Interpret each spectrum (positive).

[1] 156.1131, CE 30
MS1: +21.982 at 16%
strong (>30%): 111.0916 [C6H11N2+ loss of CH3NO]
medium (5-30%): 84.0808 [C5H10N+ loss of C2H4N2O] 156.1132 [C7H14N3O+ precursor]
weak (<5%): 112.0760 [C6H10NO+ loss of CH4N2] 139.1115
Result: Ion C7H14N3O+, likely [M+H]+ of C7H13N3O; structure open. Class: Carboxylic acids and derivatives. (p = 0.71). Elutes at 1.3 min.

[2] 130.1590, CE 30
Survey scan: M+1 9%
strong (>30%): 88.1121 [C5H14N+ loss of C3H6] 130.1590 [C8H20N+ precursor]
medium (5-30%): 74.0964 [C4H12N+ loss of C4H8]
Result: The ion is C8H20N+. (p = 1.00). Elutes at 1.6 min.

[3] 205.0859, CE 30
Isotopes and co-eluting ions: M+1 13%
strong (>30%): 149.0233 [C8H5O3+ loss of C4H8]
weak (<5%): 121.0282
Result: The ion is C12H13O3+. (p = 0.99). Elutes at 1.3 min.

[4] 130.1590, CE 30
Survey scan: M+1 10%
strong (>30%): 88.1122 [C5H14N+ loss of C3H6] 130.1590 [C8H20N+ precursor]
medium (5-30%): 74.0964 [C4H12N+ loss of C4H8]
Result: The ion is C8H20N+. Class: Organonitrogen compounds. (p = 1.00). Elutes at 1.6 min.

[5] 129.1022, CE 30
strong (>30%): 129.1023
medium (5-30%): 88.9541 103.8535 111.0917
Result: Ion C6H13N2O+, likely [M+H]+ of C6H12N2O; structure open. Elutes at 1.4 min.

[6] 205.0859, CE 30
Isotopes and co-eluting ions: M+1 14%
strong (>30%): 149.0233 [C8H5O3+ loss of C4H8]
weak (<5%): 121.0284
Result: The ion is C12H13O3+. (p = 0.99). Elutes at 1.4 min.

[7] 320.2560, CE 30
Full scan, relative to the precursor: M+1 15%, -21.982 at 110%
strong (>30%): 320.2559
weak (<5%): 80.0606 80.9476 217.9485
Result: The ion is C18H35NNaO2+. This ion alone may not settle the call. Elutes at 1.3 min.

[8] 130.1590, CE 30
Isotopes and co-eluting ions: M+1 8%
strong (>30%): 88.1121 [C5H14N+ loss of C3H6] 130.1590 [C8H20N+ precursor]
medium (5-30%): 74.0965 [C4H12N+ loss of C4H8]
Result: The ion is C8H20N+. Class: Organonitrogen compounds. (p = 1.00). Elutes at 1.3 min.

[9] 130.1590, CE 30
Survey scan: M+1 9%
strong (>30%): 88.1121 [C5H14N+ loss of C3H6] 130.1591 [C8H20N+ precursor]
medium (5-30%): 74.0964 [C4H12N+ loss of C4H8]
Result: The ion is C8H20N+. (p = 1.00). Elutes at 1.2 min.

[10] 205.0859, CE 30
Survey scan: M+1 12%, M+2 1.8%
strong (>30%): 149.0233 [C8H5O3+ loss of C4H8]
weak (<5%): 121.0284
Result: The ion is C12H13O3+. (p = 0.99). Elutes at 1.5 min.

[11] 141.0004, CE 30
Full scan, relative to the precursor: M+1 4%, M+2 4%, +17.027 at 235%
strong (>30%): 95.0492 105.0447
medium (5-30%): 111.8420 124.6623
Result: The ion is C6H5O2S+. This scan alone may not settle the call. Much of the strong signal is not assigned to this ion. Elutes at 1.3 min.

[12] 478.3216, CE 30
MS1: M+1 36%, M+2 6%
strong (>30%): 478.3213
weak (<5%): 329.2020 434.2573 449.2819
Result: Ion C33H40N3+, likely [M+H]+ of C33H39N3; structure open. Elutes at 1.4 min.

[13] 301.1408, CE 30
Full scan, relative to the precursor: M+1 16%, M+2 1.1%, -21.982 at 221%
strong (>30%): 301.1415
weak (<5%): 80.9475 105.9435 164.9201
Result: The ion is C16H22NaO4+. This ion alone may not settle the call. Elutes at 1.6 min.

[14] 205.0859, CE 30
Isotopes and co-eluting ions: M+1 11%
strong (>30%): 149.0233 [C8H5O3+ loss of C4H8]
Result: The ion is C12H13O3+. Possibly formed in the source. (p = 0.99). Elutes at 1.4 min.

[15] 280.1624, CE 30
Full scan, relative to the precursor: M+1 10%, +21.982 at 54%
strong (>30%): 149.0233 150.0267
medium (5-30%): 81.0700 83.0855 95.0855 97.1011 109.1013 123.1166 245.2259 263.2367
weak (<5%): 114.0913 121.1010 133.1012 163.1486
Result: [M+H]+ of C16H22O4; a weak lead is Dibutyl phthalate, CCCCOC(=O)c1ccccc1C(=O)OCCCC or something close to it. Class: Benzene and substituted derivatives. The selected precursor is its M+1 isotope peak. (p = 0.54). Elutes at 1.3 min.

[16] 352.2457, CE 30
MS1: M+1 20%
strong (>30%): 81.0185 [CH5O4+] 194.1151 [C9H17NNaO2+]
medium (5-30%): 74.0965 [C4H12N+] 80.9477 94.0264 [C3H5NNaO+] 150.0886 [C7H13NNaO+] 165.1126 [C7H17O4+] 180.0993 [C8H15NNaO2+] 210.1102 [C9H17NNaO3+] 352.2487 [C18H35NNaO4+ precursor]
weak (<5%): 79.8733 108.0421 122.0571 136.0747 [C8H10NO+] 184.0016 199.8785
Result: Ion C18H35NNaO4+, likely [M+Na]+ of C18H35NO4; structure open. (p = 0.77). Elutes at 1.5 min.
Chance of each structure for C18H35NO4 [M+Na]+: CCCCCCCCC1OOC(CCCCCCCC(N)=O)O1 (in silico) (19%); not listed (81%)

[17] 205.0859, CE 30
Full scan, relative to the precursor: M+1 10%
strong (>30%): 149.0233 [C8H5O3+ loss of C4H8]
weak (<5%): 121.0282
Result: The ion is C12H13O3+. Possibly formed in the source. (p = 0.99). Elutes at 1.5 min.

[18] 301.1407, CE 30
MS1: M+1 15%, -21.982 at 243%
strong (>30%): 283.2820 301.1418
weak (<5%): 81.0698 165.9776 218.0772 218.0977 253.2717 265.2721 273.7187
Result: The ion is C16H22NaO4+. This ion alone may not settle the call. Elutes at 1.2 min.

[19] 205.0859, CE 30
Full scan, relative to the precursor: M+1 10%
strong (>30%): 149.0233 [C8H5O3+ loss of C4H8]
Result: The ion is C12H13O3+. (p = 0.98). Elutes at 1.2 min.

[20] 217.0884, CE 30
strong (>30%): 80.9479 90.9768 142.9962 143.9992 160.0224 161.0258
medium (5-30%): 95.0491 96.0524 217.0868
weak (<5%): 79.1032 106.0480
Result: Mass differences fit C4H8 to 161.0258. Fragments with one fitting formula: 95.0491 C6H7O+. No confident formula. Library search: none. Elutes at 1.4 min.

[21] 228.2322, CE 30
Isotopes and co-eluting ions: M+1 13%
strong (>30%): 228.2322 [C14H30NO+ precursor]
medium (5-30%): 88.0757 [C4H10NO+]
weak (<5%): 71.0856 [C5H11+] 74.0600 [C3H8NO+] 102.0915 [C5H12NO+] 116.1070 [C6H14NO+] 186.0580 213.7516
Result: [M+H]+ of C14H29NO; probably Tetradecanamide, CCCCCCCCCCCCCC(N)=O or a near isomer. Class: Fatty Acyls. (p = 0.88). Elutes at 1.5 min.
Chance of each structure for C14H29NO [M+H]+: Tetradecanamide, CCCCCCCCCCCCCC(N)=O (88%); not listed (12%)

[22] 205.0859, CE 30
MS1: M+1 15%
strong (>30%): 149.0233 [C8H5O3+ loss of C4H8]
Result: The ion is C12H13O3+. (p = 0.99). Elutes at 1.3 min.

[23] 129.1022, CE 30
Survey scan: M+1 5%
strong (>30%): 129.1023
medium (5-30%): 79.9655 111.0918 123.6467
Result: The ion is C6H13N2O+. This scan alone may not settle the call. Elutes at 1.2 min.

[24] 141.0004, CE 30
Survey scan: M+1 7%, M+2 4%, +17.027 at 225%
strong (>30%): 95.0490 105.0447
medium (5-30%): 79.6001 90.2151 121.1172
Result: The ion is C6H5O2S+. This scan alone may not settle the call. Much of the strong signal is not assigned to this ion. Elutes at 1.2 min.

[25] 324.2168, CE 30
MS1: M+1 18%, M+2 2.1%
strong (>30%): 149.0233 [C8H5O3+]
medium (5-30%): 205.0863 215.3713
weak (<5%): 94.4376 183.5786
Result: Ion C18H30NO4+, likely [M+NH4]+ of C18H26O4; structure open. (p = 0.98). Elutes at 1.5 min.
Chance of each structure for C18H26O4 [M+NH4]+: 1-O-butyl 2-O-hexyl benzene-1,2-dicarboxylate, CCCCCCOC(=O)c1ccccc1C(=O)OCCCC (18%); not listed (82%)

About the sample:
Species: Homo sapiens
Instrument: Thermo Q Exactive HF hybrid Orbitrap
Material: iPSC-derived cardiomyocytes
Treatment: fatty acid supplementation
Mass range: lowmz
Genotype: HADHA mutant
Time: 6 days
Method: reversed phase C18, positive mode
Study: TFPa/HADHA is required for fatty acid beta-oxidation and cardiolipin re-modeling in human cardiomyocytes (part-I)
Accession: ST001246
